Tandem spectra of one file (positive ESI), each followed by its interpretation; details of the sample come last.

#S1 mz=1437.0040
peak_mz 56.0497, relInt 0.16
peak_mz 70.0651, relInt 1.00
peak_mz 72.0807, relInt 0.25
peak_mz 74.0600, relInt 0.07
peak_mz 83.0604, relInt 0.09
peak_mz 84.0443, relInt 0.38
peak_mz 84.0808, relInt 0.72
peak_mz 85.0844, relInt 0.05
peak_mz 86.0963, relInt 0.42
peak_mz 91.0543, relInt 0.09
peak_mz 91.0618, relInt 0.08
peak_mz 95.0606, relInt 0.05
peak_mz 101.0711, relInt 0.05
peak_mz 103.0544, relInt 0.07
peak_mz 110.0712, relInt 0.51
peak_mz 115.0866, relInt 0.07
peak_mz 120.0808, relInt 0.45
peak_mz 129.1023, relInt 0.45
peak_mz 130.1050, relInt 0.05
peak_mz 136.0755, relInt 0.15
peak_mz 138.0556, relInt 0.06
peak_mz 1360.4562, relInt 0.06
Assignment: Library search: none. Formula: undetermined. Small ions: 110.0712 C5H8N3+, 86.0963 C5H12N+, 84.0808 C5H10N+, 84.0443 C4H6NO+, 70.0651 C4H8N+. Eluted at 5.3 min.

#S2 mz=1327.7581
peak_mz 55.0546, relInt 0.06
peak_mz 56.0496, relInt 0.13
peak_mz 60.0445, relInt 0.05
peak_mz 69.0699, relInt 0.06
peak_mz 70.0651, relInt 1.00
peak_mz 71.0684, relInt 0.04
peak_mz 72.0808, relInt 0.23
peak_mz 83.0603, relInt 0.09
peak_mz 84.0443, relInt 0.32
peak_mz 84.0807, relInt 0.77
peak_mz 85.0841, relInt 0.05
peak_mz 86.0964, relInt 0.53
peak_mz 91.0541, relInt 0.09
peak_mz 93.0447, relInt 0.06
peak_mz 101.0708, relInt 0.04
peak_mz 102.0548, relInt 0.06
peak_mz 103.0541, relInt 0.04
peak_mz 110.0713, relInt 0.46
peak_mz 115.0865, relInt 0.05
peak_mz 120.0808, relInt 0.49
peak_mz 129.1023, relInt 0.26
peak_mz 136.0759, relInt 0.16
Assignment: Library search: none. Formula: undetermined. Small ions: 110.0713 C5H8N3+, 86.0964 C5H12N+, 84.0807 C5H10N+, 84.0443 C4H6NO+, 70.0651 C4H8N+. Eluted at 5.3 min.

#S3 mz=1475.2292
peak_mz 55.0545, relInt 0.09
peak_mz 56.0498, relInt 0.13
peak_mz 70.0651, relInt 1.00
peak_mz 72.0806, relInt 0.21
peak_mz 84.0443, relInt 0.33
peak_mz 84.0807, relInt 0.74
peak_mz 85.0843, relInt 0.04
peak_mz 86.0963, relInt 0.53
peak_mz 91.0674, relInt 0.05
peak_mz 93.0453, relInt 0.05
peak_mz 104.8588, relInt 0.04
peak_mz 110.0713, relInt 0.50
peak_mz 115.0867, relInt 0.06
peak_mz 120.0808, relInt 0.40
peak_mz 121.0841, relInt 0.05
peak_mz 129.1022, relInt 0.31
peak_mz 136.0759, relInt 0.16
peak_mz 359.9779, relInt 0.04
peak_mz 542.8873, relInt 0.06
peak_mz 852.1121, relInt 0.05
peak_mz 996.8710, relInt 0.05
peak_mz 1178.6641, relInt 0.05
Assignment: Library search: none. Formula: undetermined. Small ions: 110.0713 C5H8N3+, 86.0963 C5H12N+, 84.0807 C5H10N+, 84.0443 C4H6NO+, 70.0651 C4H8N+. Eluted at 5.5 min.

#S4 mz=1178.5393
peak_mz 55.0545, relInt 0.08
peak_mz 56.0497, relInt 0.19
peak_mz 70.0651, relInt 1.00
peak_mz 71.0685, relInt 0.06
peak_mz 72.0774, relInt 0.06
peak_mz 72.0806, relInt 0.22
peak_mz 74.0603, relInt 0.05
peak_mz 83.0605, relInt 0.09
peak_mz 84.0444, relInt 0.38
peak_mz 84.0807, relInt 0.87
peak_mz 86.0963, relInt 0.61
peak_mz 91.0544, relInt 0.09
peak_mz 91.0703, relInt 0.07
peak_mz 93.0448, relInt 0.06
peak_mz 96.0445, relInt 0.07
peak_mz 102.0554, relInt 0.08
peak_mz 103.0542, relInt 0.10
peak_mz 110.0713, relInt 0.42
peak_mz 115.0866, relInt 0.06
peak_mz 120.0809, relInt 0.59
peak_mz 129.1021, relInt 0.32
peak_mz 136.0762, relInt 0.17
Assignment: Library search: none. Formula: undetermined. Small ions: 110.0713 C5H8N3+, 86.0963 C5H12N+, 84.0807 C5H10N+, 84.0444 C4H6NO+, 70.0651 C4H8N+. Eluted at 5.4 min.

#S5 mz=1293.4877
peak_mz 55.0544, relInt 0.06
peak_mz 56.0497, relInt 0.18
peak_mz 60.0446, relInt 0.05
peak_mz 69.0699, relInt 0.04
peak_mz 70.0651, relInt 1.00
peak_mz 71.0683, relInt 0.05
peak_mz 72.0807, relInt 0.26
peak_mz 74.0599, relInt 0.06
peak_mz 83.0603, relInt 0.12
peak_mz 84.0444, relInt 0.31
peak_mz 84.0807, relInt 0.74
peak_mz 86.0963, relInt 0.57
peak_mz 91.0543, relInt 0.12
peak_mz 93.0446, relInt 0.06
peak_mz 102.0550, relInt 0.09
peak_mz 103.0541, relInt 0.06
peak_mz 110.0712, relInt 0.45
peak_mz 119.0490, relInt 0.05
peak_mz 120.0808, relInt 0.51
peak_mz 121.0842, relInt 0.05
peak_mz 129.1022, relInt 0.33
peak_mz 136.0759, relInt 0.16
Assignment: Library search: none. Formula: undetermined. Small ions: 110.0712 C5H8N3+, 86.0963 C5H12N+, 84.0807 C5H10N+, 84.0444 C4H6NO+, 70.0651 C4H8N+. Eluted at 5.3 min.

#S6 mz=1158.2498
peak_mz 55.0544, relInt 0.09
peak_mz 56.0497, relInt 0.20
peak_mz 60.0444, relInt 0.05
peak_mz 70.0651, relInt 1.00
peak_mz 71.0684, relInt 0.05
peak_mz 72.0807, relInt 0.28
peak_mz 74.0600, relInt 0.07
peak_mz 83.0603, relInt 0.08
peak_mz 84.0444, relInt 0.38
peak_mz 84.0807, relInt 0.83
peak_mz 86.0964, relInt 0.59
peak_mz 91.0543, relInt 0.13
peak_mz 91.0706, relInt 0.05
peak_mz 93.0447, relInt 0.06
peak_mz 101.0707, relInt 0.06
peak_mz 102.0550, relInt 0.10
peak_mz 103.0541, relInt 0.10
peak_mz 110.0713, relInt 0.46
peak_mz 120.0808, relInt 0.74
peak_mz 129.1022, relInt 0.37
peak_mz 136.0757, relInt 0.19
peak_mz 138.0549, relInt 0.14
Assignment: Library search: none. Formula: undetermined. Small ions: 110.0713 C5H8N3+, 86.0964 C5H12N+, 84.0807 C5H10N+, 84.0444 C4H6NO+, 70.0651 C4H8N+. Eluted at 5.3 min.

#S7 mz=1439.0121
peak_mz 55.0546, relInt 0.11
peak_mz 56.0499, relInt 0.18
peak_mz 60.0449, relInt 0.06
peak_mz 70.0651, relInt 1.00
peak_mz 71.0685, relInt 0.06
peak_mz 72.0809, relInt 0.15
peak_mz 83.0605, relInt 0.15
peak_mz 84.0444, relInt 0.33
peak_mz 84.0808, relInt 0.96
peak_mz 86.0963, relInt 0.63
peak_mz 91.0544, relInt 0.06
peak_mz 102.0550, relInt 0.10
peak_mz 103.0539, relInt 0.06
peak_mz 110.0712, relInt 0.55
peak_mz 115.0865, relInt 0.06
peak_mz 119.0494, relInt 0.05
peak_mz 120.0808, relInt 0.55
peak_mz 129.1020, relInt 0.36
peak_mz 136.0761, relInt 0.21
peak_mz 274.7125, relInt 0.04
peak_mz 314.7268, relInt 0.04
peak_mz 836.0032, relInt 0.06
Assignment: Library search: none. Formula: undetermined. Small ions: 110.0712 C5H8N3+, 86.0963 C5H12N+, 84.0808 C5H10N+, 84.0444 C4H6NO+, 70.0651 C4H8N+. Eluted at 5.5 min.

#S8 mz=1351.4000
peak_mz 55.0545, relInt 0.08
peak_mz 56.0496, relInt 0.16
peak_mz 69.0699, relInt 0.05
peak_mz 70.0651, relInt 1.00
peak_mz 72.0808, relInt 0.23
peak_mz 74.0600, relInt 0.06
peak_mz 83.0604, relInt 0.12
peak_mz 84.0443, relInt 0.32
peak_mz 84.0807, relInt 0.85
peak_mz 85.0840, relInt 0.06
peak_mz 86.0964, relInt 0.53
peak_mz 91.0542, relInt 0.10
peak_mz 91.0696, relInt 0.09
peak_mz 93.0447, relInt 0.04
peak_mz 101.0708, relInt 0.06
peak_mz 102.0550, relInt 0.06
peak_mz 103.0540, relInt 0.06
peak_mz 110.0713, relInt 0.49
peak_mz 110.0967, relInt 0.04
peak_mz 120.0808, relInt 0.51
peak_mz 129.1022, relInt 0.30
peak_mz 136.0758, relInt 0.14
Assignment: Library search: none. Formula: undetermined. Small ions: 110.0713 C5H8N3+, 86.0964 C5H12N+, 84.0807 C5H10N+, 84.0443 C4H6NO+, 70.0651 C4H8N+. Eluted at 5.3 min.

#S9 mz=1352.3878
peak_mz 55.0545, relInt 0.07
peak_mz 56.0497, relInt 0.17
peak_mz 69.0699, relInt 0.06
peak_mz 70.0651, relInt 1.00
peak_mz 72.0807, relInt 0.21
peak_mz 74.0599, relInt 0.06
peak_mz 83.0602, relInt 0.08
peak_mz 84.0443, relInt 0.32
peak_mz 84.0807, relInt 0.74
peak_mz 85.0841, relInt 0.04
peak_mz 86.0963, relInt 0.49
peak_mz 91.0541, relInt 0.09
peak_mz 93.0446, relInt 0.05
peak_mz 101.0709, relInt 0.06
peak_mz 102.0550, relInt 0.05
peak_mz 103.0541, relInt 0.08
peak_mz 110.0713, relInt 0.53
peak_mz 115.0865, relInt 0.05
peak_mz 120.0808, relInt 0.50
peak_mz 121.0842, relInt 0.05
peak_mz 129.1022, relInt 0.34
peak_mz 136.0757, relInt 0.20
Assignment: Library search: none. Formula: undetermined. Small ions: 110.0713 C5H8N3+, 86.0963 C5H12N+, 84.0807 C5H10N+, 84.0443 C4H6NO+, 70.0651 C4H8N+. Eluted at 5.3 min.

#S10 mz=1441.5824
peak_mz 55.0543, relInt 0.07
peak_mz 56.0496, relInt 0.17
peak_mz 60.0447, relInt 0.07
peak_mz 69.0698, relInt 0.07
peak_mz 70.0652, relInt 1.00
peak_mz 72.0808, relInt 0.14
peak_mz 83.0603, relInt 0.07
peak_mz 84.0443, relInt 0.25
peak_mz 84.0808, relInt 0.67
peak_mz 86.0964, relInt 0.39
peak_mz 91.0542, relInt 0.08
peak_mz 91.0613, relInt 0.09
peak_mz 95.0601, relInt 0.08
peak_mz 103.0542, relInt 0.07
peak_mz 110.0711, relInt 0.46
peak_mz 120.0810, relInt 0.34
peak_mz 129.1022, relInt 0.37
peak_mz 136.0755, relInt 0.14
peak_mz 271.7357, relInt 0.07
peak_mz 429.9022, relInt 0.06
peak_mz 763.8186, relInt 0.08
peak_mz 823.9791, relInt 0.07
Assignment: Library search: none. Formula: undetermined. Small ions: 110.0711 C5H8N3+, 86.0964 C5H12N+, 84.0808 C5H10N+, 84.0443 C4H6NO+, 70.0652 C4H8N+. Eluted at 5.7 min.

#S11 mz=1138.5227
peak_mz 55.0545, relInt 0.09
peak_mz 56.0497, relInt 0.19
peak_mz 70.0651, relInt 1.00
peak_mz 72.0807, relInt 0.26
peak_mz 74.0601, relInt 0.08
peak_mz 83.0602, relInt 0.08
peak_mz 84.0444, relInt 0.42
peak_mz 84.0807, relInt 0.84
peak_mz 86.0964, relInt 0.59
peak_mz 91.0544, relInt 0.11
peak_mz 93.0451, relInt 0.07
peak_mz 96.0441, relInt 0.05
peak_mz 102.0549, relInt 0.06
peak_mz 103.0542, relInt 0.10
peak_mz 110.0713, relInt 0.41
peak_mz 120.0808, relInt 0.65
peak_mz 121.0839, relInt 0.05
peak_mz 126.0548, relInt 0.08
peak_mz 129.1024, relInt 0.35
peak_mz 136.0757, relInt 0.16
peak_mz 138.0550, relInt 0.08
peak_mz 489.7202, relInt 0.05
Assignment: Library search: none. Formula: undetermined. Small ions: 110.0713 C5H8N3+, 86.0964 C5H12N+, 84.0807 C5H10N+, 84.0444 C4H6NO+, 70.0651 C4H8N+. Eluted at 5.4 min.

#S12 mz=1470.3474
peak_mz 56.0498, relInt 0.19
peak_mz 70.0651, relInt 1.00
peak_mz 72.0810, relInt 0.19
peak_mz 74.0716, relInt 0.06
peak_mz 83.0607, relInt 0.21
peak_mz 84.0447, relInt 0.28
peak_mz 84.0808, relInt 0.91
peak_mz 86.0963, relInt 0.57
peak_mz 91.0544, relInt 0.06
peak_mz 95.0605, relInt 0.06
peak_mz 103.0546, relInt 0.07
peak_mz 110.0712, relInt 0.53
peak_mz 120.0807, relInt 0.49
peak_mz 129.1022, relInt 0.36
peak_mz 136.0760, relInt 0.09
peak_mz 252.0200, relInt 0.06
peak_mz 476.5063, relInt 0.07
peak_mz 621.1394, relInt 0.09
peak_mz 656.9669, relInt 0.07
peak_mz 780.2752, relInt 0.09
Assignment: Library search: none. Formula: undetermined. Small ions: 110.0712 C5H8N3+, 86.0963 C5H12N+, 84.0808 C5H10N+, 84.0447 C4H6NO+, 70.0651 C4H8N+. Eluted at 5.5 min.

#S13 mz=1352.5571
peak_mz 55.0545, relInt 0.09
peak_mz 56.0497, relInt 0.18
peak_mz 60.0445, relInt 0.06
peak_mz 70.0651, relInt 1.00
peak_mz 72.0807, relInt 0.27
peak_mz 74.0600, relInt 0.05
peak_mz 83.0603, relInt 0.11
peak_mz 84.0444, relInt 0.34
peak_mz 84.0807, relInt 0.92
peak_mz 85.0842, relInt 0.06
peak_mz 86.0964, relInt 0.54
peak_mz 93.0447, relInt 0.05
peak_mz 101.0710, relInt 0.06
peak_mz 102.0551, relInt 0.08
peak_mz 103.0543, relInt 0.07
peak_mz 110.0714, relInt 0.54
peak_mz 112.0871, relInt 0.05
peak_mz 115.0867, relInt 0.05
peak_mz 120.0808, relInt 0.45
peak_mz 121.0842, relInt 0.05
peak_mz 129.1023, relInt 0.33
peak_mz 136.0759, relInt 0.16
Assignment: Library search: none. Formula: undetermined. Small ions: 110.0714 C5H8N3+, 86.0964 C5H12N+, 84.0807 C5H10N+, 84.0444 C4H6NO+, 70.0651 C4H8N+. Eluted at 5.3 min.

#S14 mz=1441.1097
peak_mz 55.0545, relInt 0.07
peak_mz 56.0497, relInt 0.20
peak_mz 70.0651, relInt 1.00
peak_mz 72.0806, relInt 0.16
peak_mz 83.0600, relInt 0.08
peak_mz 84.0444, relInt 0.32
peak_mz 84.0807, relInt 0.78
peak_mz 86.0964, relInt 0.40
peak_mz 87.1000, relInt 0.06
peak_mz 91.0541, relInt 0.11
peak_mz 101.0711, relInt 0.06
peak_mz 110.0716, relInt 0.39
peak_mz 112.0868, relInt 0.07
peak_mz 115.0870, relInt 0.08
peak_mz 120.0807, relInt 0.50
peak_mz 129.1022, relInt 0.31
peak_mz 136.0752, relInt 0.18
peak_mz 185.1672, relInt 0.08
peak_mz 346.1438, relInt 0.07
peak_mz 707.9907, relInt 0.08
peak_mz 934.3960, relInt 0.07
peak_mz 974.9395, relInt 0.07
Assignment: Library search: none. Formula: undetermined. Small ions: 110.0716 C5H8N3+, 86.0964 C5H12N+, 84.0807 C5H10N+, 84.0444 C4H6NO+, 70.0651 C4H8N+. Eluted at 5.6 min.

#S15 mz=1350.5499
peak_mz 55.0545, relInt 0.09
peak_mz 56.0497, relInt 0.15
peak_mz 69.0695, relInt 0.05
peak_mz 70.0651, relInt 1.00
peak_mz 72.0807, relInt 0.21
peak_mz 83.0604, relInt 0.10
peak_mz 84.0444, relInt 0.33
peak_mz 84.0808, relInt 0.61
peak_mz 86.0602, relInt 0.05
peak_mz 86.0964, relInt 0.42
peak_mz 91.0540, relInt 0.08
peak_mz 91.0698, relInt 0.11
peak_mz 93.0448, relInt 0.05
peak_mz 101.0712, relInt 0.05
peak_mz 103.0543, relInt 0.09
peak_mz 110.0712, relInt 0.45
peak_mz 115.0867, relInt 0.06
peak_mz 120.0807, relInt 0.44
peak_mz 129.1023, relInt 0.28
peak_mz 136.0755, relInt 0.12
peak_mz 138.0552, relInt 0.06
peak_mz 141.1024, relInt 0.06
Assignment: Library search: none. Formula: undetermined. Small ions: 110.0712 C5H8N3+, 86.0964 C5H12N+, 84.0808 C5H10N+, 84.0444 C4H6NO+, 70.0651 C4H8N+. Eluted at 5.4 min.

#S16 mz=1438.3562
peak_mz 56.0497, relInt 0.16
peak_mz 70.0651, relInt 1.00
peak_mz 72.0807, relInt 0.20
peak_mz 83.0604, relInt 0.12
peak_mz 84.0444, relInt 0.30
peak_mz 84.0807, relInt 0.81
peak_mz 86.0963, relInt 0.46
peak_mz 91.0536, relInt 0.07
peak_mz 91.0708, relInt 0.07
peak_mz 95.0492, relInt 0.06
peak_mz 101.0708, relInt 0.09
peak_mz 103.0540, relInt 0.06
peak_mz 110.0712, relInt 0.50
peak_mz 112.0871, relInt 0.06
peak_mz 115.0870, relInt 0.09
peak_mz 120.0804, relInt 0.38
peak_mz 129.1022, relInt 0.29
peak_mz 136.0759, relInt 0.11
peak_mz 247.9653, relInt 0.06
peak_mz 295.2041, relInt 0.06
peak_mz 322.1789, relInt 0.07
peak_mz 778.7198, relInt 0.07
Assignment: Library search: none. Formula: undetermined. Small ions: 110.0712 C5H8N3+, 86.0963 C5H12N+, 84.0807 C5H10N+, 84.0444 C4H6NO+, 70.0651 C4H8N+. Eluted at 5.5 min.

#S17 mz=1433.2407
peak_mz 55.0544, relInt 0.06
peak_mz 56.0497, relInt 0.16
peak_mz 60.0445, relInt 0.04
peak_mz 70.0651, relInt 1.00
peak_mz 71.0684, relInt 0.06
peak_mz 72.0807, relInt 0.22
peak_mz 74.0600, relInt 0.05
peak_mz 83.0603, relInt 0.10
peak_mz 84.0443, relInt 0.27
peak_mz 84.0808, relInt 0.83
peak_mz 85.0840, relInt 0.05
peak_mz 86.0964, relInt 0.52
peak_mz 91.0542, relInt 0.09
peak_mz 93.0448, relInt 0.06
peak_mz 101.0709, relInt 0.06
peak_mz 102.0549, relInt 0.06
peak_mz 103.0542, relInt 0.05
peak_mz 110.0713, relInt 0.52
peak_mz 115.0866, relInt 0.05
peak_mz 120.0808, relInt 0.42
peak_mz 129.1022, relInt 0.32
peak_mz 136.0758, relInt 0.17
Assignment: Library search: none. Formula: undetermined. Small ions: 110.0713 C5H8N3+, 86.0964 C5H12N+, 84.0808 C5H10N+, 84.0443 C4H6NO+, 70.0651 C4H8N+. Eluted at 5.4 min.

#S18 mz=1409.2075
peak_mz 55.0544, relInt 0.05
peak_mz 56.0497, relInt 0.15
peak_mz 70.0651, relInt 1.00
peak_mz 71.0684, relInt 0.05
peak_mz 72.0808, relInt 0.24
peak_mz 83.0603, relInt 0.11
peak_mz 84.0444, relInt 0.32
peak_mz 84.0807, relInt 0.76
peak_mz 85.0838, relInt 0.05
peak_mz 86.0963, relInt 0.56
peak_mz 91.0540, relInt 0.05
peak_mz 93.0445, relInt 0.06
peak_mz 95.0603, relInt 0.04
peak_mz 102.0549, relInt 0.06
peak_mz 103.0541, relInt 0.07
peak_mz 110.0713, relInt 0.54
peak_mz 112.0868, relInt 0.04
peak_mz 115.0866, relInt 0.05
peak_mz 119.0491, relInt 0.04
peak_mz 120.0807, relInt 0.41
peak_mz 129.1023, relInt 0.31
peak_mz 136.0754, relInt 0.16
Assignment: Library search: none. Formula: undetermined. Small ions: 110.0713 C5H8N3+, 86.0963 C5H12N+, 84.0807 C5H10N+, 84.0444 C4H6NO+, 70.0651 C4H8N+. Eluted at 5.4 min.

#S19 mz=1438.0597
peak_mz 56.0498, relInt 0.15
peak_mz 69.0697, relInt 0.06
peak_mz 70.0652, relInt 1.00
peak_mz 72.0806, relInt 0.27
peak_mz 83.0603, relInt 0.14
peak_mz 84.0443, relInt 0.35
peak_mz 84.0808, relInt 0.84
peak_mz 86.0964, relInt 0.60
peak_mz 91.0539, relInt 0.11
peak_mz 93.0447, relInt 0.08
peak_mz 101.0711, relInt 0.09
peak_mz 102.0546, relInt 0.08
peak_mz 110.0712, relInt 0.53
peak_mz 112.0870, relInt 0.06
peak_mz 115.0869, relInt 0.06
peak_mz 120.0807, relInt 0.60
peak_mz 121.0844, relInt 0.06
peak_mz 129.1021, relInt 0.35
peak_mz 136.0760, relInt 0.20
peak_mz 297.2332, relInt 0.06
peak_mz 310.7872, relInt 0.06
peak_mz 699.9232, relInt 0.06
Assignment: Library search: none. Formula: undetermined. Small ions: 110.0712 C5H8N3+, 86.0964 C5H12N+, 84.0808 C5H10N+, 84.0443 C4H6NO+, 70.0652 C4H8N+. Eluted at 5.4 min.

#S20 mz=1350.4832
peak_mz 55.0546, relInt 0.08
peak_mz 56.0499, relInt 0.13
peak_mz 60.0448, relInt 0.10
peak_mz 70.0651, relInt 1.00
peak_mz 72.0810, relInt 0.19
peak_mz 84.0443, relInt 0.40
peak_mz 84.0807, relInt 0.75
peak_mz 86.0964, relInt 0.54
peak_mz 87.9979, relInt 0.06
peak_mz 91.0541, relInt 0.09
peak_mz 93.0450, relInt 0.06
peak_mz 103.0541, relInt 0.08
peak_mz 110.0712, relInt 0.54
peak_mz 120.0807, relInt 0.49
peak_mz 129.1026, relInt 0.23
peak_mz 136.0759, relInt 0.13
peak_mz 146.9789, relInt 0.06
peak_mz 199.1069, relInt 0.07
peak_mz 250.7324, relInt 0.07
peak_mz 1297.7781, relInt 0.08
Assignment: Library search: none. Formula: undetermined. Small ions: 110.0712 C5H8N3+, 86.0964 C5H12N+, 84.0807 C5H10N+, 84.0443 C4H6NO+, 70.0651 C4H8N+. Eluted at 5.6 min.

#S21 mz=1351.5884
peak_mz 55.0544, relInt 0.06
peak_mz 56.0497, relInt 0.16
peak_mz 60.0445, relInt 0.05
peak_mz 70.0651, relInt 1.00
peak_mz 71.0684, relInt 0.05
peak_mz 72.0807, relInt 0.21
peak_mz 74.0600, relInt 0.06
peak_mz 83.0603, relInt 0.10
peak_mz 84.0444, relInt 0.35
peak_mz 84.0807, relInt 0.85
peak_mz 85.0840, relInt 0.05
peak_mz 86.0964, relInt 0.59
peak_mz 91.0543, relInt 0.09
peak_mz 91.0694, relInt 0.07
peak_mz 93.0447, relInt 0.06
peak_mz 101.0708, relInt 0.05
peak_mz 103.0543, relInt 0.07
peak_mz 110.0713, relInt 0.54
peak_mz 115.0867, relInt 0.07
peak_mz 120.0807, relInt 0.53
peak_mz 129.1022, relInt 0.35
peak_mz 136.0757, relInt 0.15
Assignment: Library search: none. Formula: undetermined. Small ions: 110.0713 C5H8N3+, 86.0964 C5H12N+, 84.0807 C5H10N+, 84.0444 C4H6NO+, 70.0651 C4H8N+. Eluted at 5.3 min.

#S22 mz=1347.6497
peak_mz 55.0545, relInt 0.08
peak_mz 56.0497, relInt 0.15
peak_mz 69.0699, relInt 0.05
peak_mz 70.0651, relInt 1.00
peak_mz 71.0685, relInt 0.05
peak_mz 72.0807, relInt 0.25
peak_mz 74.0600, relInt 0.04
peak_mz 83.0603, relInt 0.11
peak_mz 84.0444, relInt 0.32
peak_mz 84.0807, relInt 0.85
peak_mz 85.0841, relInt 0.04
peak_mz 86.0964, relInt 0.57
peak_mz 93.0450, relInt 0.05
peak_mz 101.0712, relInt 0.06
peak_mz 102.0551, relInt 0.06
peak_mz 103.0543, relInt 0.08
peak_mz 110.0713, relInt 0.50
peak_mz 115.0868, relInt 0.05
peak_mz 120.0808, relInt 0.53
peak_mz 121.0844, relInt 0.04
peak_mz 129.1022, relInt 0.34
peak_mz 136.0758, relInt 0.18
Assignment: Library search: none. Formula: undetermined. Small ions: 110.0713 C5H8N3+, 86.0964 C5H12N+, 84.0807 C5H10N+, 84.0444 C4H6NO+, 70.0651 C4H8N+. Eluted at 5.4 min.

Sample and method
Sample origin: Mus musculus
MS platform: Q Exactive
Preparation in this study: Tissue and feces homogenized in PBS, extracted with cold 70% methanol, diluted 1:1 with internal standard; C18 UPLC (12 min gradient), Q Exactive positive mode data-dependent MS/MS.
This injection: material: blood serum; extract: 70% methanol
Title: BAAT knockout mouse metabolome
